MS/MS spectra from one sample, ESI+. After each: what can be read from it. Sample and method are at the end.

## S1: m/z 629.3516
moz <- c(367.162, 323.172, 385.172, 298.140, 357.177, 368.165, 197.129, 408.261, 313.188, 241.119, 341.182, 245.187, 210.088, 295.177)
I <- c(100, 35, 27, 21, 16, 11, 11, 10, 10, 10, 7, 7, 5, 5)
Tentative composition C28H49N6O10+. Eluted at 226 s.
Assigned peaks: 197.129 = C10H17N2O2+ | 210.088 = C9H12N3O3+ | 241.119 = C11H17N2O4+ | 245.187 = C12H25N2O3+ | 295.177 = C14H23N4O3+ | 298.140 = C13H20N3O5+ | 313.188 = C14H25N4O4+ | 323.172 = C15H23N4O4+ | 367.162 = C16H23N4O6+ | 385.172 = C16H25N4O7+ | 408.261 = C20H34N5O4+

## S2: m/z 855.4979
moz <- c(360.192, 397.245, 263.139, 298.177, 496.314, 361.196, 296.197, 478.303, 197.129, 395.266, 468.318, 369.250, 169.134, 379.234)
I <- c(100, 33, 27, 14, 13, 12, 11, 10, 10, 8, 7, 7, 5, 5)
Tentatively CC(C)C(NC(=O)C(NC(=O)C1CCCN1C(=O)C(N)C(C)O)C(C)C)C(=O)NC(C(=O)N1CCCC1C(=O)N1CCCC1C(=O)NC(Cc1ccccc1)C(=O)O)C(C)C or a related isomer (C43H66N8O10, [M+H]+). Likely class: Polypeptides. Eluted at 229 s.
Assigned peaks: 169.134 = C9H17N2O+ | 197.129 = C10H17N2O2+ | 263.139 = C14H19N2O3+ | 296.197 = C15H26N3O3+ | 298.177 = C14H24N3O4+
Candidates for C43H66N8O10 [M+H]+, with the chance of each: CC(C)C(NC(=O)C(NC(=O)C1CCCN1C(=O)C(N)C(C)O)C(C)C)C(=O)NC(C(=O)N1CCCC1C(=O)N1CCCC1C(=O)NC(Cc1ccccc1)C(=O)O)C(C)C (0.63) | other (0.37)

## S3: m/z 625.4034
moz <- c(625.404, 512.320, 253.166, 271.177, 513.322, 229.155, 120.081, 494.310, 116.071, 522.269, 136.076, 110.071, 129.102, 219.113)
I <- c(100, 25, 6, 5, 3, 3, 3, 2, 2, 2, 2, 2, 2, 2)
Tentative composition C29H53N8O7+. Eluted at 235 s.
Assigned peaks: 110.071 = C5H8N3+ | 116.071 = C5H10NO2+ | 136.076 = C8H10NO+ | 219.113 = C12H15N2O2+ | 229.155 = C11H21N2O3+ | 253.166 = C12H21N4O2+ | 271.177 = C12H23N4O3+ | 512.320 = C23H42N7O6+ | 625.404 = C29H53N8O7+ (precursor)

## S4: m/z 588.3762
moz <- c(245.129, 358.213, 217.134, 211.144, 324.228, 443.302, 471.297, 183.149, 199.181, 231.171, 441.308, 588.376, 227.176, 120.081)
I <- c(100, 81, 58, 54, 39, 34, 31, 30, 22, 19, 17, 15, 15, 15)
Tentatively CCC(C)C(NC(=O)C1CCCN1C(=O)C(N)Cc1ccccc1)C(=O)NC(CC(C)C)C(=O)NC(C(=O)O)C(C)C or a related isomer (C31H49N5O6, [M+H]+). Likely class: Polypeptides. Eluted at 236 s.
Assigned peaks: 183.149 = C10H19N2O+ | 199.181 = C11H23N2O+ | 211.144 = C11H19N2O2+ | 217.134 = C13H17N2O+ | 227.176 = C12H23N2O2+ | 231.171 = C11H23N2O3+ | 245.129 = C14H17N2O2+ | 324.228 = C17H30N3O3+ | 358.213 = C20H28N3O3+ | 441.308 = C22H41N4O5+ | 443.302 = C25H39N4O3+ | 471.297 = C26H39N4O4+ | 588.376 = C31H50N5O6+ (precursor)
Candidates for C31H49N5O6 [M+H]+, with the chance of each: CCC(C)C(NC(=O)C(NC(=O)C1CCCN1C(=O)C(N)Cc1ccccc1)C(C)CC)C(=O)NC(C(=O)O)C(C)C (0.15) | CCC(C)C(NC(=O)C1CCCN1C(=O)C(N)Cc1ccccc1)C(=O)NC(CC(C)C)C(=O)NC(C(=O)O)C(C)C (0.04) | other (0.81)

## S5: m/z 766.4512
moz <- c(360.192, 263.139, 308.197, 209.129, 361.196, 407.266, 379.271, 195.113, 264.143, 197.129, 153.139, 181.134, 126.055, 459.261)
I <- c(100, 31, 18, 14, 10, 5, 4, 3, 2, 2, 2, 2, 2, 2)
Ion C40H60N7O8+, likely [M+H]+ of C40H59N7O8; structure open. Eluted at 236 s.
Assigned peaks: 209.129 = C11H17N2O2+ | 263.139 = C14H19N2O3+ | 308.197 = C16H26N3O3+

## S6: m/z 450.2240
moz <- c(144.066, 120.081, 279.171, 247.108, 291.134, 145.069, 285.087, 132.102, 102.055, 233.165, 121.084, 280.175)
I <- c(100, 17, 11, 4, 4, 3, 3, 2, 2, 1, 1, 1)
Ion C22H32N3O7+, likely [M+H]+ of C22H31N3O7; structure open. Eluted at 244 s.
Assigned peaks: 144.066 = C6H10NO3+ | 247.108 = C13H15N2O3+ | 279.171 = C15H23N2O3+
Candidates for C22H31N3O7 [M+H]+, with the chance of each: CC(C)NC(=O)C(Cc1ccccc1)NC(=O)C(C)OC(=O)C(C)NC(=O)CCC(=O)O (0.07) | CCC(C)C(NC(=O)C(Cc1ccccc1)NC(=O)C(C)NC(=O)CCC(=O)O)C(=O)O (in silico) (0.04) | CCC(C)C(NC(=O)C(Cc1ccccc1)NC(=O)C(CCC(=O)O)NC(C)=O)C(=O)O (in silico) (0.03) | other (0.86)

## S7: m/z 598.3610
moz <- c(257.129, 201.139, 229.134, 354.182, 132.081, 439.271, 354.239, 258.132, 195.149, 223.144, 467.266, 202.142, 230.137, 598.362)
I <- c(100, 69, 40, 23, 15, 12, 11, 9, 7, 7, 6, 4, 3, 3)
Ion C32H48N5O6+, likely [M+H]+ of C32H47N5O6; structure open. Likely class: Carboxylic acids and derivatives. Eluted at 254 s.
Assigned peaks: 132.081 = C9H10N+ | 195.149 = C11H19N2O+ | 201.139 = C13H17N2+ | 223.144 = C12H19N2O2+ | 229.134 = C14H17N2O+ | 257.129 = C15H17N2O2+ | 354.182 = C20H24N3O3+ | 354.239 = C18H32N3O4+ | 439.271 = C25H35N4O3+ | 467.266 = C26H35N4O4+ | 598.362 = C32H48N5O6+ (precursor)

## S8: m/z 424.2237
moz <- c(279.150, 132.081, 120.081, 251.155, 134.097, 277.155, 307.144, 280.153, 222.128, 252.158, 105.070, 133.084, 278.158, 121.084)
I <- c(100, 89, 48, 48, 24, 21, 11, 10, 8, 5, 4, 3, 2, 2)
Ion C24H30N3O4+, likely [M+H]+ of C24H29N3O4; structure open. Likely class: Carboxylic acids and derivatives. Eluted at 259 s.
Assigned peaks: 132.081 = C9H10N+ | 134.097 = C9H12N+ | 222.128 = C16H16N+ | 251.155 = C17H19N2+ | 277.155 = C15H21N2O3+ | 279.150 = C18H19N2O+ | 307.144 = C19H19N2O2+

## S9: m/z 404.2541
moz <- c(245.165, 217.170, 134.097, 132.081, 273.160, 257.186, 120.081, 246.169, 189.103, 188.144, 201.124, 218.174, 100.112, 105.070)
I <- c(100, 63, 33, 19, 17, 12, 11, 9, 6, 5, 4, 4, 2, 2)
Ion C22H34N3O4+, likely [M+H]+ of C22H33N3O4; structure open. Likely class: Carboxylic acids and derivatives. Eluted at 272 s.
Assigned peaks: 132.081 = C9H10N+ | 134.097 = C9H12N+ | 188.144 = C13H18N+ | 189.103 = C11H13N2O+ | 201.124 = C9H17N2O3+ | 217.170 = C14H21N2+ | 245.165 = C15H21N2O+ | 257.186 = C13H25N2O3+ | 273.160 = C16H21N2O2+

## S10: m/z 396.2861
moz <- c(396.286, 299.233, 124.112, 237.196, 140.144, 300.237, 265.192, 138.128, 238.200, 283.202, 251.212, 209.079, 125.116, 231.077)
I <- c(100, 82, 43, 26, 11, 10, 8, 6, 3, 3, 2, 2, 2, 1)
Ion C21H38N3O4+, likely [M+H]+ of C21H37N3O4; structure open. Likely class: Carboxylic acids and derivatives. Eluted at 273 s.
Assigned peaks: 124.112 = C8H14N+ | 138.128 = C9H16N+ | 140.144 = C9H18N+ | 237.196 = C14H25N2O+ | 265.192 = C15H25N2O2+ | 299.233 = C16H31N2O3+ (C5H7NO lost) | 396.286 = C21H38N3O4+ (precursor)

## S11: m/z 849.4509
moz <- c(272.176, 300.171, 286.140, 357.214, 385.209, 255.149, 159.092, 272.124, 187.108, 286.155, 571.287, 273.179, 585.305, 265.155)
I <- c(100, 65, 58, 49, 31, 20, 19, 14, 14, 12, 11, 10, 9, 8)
Tentatively CCC(C)C(NC(=O)C(N)Cc1c[nH]c2ccccc12)C(=O)NC(CC(C)C)C(=O)NCC(=O)NC(CC(=O)O)C(=O)NC(C(=O)NC(Cc1ccccc1)C(=O)O)C(C)C or a related isomer (C43H60N8O10, [M+H]+). Likely class: Polypeptides. Eluted at 278 s.
Assigned peaks: 159.092 = C10H11N2+ | 187.108 = C8H15N2O3+ | 255.149 = C16H19N2O+ | 265.155 = C14H21N2O3+ | 272.124 = C11H18N3O5+ | 272.176 = C16H22N3O+ | 286.140 = C12H20N3O5+ | 286.155 = C16H20N3O2+ | 300.171 = C17H22N3O2+ | 571.287 = C28H39N6O7+

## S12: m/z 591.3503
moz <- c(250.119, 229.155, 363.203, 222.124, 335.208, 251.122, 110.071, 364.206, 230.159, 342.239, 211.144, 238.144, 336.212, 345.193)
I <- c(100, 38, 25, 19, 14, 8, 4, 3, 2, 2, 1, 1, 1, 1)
Tentative composition C29H47N6O7+. Eluted at 279 s.
Assigned peaks: 222.124 = C11H16N3O2+ | 229.155 = C11H21N2O3+ | 250.119 = C12H16N3O3+ | 363.203 = C18H27N4O4+

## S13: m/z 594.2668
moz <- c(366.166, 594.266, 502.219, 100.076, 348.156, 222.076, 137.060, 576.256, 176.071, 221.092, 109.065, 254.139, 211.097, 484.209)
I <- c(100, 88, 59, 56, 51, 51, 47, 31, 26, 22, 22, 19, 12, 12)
Precursor loses H2O to 576.256. Low-mass fragments fit 109.065 C7H9O+, 100.076 C5H10NO+. Tentative formulas, best first: C29H44N3O6S2+ (100% of fragment height); C28H40N3O11+ (94% of fragment height). Eluted at 279 s.

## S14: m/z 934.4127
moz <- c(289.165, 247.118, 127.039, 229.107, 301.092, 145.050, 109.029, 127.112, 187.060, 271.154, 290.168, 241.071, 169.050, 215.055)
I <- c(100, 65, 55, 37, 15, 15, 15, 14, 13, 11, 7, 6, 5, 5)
Low-mass fragments fit 169.050 C8H9O4+, 145.050 C6H9O4+, 127.112 C8H15O+, 127.039 C6H7O3+, 109.029 C6H5O2+. Eluted at 289 s.

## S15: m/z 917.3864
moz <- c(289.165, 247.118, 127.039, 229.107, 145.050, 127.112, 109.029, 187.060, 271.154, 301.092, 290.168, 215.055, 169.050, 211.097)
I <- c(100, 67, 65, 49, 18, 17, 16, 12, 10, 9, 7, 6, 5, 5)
Low-mass fragments fit 169.050 C8H9O4+, 145.050 C6H9O4+, 127.112 C8H15O+, 127.039 C6H7O3+, 109.029 C6H5O2+. Eluted at 289 s.

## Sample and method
Source: Mycolicibacterium sp. BK607
MS platform: Q Exactive
Preparation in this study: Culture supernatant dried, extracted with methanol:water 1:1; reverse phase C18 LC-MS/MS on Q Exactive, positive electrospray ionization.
Sample metadata: material: culture supernatant; extract: methanol-water (1:1); medium: R2A; strain: Mycolicibacterium sp. BK607; method: C18 reverse phase, positive mode, Q Exactive
Dataset: Populus trees 153 microbial isolates
Keywords: Populus tree, Plant-microbiome
